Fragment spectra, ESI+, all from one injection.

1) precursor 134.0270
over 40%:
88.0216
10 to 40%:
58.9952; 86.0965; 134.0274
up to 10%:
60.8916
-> [M+H]+ of C4H7NO2S, probably Thiazolidine-4-carboxylic acid, O=C(O)C1CSCN1. Likely class: Carboxylic acids and derivatives. Confidence 0.82. Elutes at 7.0 min. Collision energy 57.
Assigned peaks: 58.9952 C2H3S+ loss of C2H5NO2; 88.0216 C3H6NS+ loss of CH2O2; 134.0274 C4H8NO2S+ precursor
Structure candidates for C4H7NO2S [M+H]+, most likely first: Thiazolidine-4-carboxylic acid, O=C(O)C1CSCN1 82%; none of these 18%

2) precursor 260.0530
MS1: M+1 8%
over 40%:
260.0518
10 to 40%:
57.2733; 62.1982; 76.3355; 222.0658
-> The ion is C8H15KNO6+. This ion alone may not settle the call. Some main peaks are unassigned, so the spectrum may be mixed. Elutes at 7.0 min. Collision energy 57.

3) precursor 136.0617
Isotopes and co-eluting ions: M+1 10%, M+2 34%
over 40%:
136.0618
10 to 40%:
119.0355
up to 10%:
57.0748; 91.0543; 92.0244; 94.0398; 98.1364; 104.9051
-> The ion is C5H6N5+. Likely class: Imidazopyrimidines. A better scan would help confirm this. Confidence 0.98. Elutes at 7.1 min. Collision energy 57.
Assigned peaks: 92.0244 C4H2N3+ loss of CH4N2; 94.0398 C4H4N3+ loss of CH2N2; 119.0355 C5H3N4+ loss of NH3; 136.0618 C5H6N5+ precursor

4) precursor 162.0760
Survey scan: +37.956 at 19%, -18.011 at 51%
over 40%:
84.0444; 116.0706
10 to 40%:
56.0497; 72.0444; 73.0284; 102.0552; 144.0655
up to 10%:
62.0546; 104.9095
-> Tentatively methyl glutamate, COC(=O)C(N)CCC(=O)O (C6H11NO4, [M+H]+). Likely class: Carboxylic acids and derivatives. Confidence 0.58. Elutes at 7.1 min. Collision energy 57.
Assigned peaks: 56.0497 C3H6N+ loss of C3H6O4; 72.0444 C3H6NO+ loss of C3H6O3; 73.0284 C3H5O2+ loss of C3H7NO2; 84.0444 C4H6NO+ loss of C2H6O3; 102.0552 C4H8NO2+ loss of C2H4O2; 116.0706 C5H10NO2+ loss of CH2O2; 144.0655 C6H10NO3+ loss of H2O
Structure candidates for C6H11NO4 [M+H]+, most likely first: methyl glutamate, COC(=O)C(N)CCC(=O)O 58%; none of these 42%

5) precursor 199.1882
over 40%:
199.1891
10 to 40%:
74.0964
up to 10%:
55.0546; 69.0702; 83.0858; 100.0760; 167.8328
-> Tentatively Azacyclotridecan-2-one, O=C1CCCCCCCCCCCN1 (C12H23NO, [M+H]+). The selected precursor is its M+1 isotope peak. Confidence 0.64. Elutes at 7.1 min. Collision energy 57.

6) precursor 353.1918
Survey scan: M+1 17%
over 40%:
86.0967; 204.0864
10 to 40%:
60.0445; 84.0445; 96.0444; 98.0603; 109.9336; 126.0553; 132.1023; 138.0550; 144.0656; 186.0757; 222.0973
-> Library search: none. No formula scored well. Small ions: 144.0656 C6H10NO3+, 138.0550 C7H8NO2+, 132.1023 C6H14NO2+, 126.0553 C6H8NO2+, 98.0603 C5H8NO+, 96.0444 C5H6NO+, 86.0967 C5H12N+, 84.0445 C4H6NO+, 60.0445 C2H6NO+. Elutes at 7.1 min. Collision energy 57.

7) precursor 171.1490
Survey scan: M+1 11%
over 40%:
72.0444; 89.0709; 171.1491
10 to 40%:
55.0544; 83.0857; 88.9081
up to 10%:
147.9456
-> [M+H]+ of C9H18N2O, probably 3-Cyclohexyl-1,1-dimethylurea, CN(C)C(=O)NC1CCCCC1. Confidence 0.71. Elutes at 7.1 min. Collision energy 57.
Assigned peaks: 55.0544 C4H7+ loss of C5H12N2O; 72.0444 C3H6NO+ loss of C6H13N; 83.0857 C6H11+ loss of C3H8N2O; 89.0709 C3H9N2O+ loss of C6H10; 171.1491 C9H19N2O+ precursor
Structure candidates for C9H18N2O [M+H]+, most likely first: 3-Cyclohexyl-1,1-dimethylurea, CN(C)C(=O)NC1CCCCC1 71%; none of these 29%

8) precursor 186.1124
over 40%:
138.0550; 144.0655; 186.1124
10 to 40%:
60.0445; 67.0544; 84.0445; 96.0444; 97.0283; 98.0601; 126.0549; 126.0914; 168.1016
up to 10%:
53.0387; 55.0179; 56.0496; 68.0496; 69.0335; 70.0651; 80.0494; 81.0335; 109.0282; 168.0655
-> Tentative composition C9H16NO3+. Confidence 0.86. The spectrum may be mixed. Elutes at 7.2 min. Collision energy 57.
Assigned peaks: 53.0387 C4H5+ loss of C5H11NO3; 55.0179 C3H3O+ loss of C6H13NO2; 56.0496 C3H6N+ loss of C6H10O3; 60.0445 C2H6NO+ loss of C7H10O2; 67.0544 C5H7+ loss of C4H9NO3; 68.0496 C4H6N+ loss of C5H10O3; 69.0335 C4H5O+ loss of C5H11NO2; 70.0651 C4H8N+ loss of C5H8O3; 80.0494 C5H6N+ loss of C4H10O3; 81.0335 C5H5O+ loss of C4H11NO2; 84.0445 C4H6NO+ loss of C5H10O2; 96.0444 C5H6NO+ loss of C4H10O2; 97.0283 C5H5O2+ loss of C4H11NO; 98.0601 C5H8NO+ loss of C4H8O2; 109.0282 C6H5O2+ loss of C3H11NO; 126.0549 C6H8NO2+ loss of C3H8O; 126.0914 C7H12NO+ loss of C2H4O2; 138.0550 C7H8NO2+ loss of C2H8O; 144.0655 C6H10NO3+ loss of C3H6; 168.1016 C9H14NO2+ loss of H2O; 186.1124 C9H16NO3+ precursor

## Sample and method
Source: Homo sapiens
Acquired on: Thermo Q Exactive HF hybrid Orbitrap
This injection: strain: A549; treatment: mock infection (DMEM only); material: A549 cells; time: 4 days; genotype: Human
Study: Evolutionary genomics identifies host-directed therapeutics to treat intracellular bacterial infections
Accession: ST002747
